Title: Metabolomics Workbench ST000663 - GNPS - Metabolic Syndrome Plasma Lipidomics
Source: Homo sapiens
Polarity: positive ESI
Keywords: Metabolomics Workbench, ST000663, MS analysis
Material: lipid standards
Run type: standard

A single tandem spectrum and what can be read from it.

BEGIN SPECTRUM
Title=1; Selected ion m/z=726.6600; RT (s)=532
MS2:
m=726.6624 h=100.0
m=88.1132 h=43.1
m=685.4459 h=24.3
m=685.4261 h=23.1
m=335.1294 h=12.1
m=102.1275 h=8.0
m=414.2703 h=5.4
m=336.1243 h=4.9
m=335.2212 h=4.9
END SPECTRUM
Tentative composition C44H88NO6+. This scan alone may not settle the call.
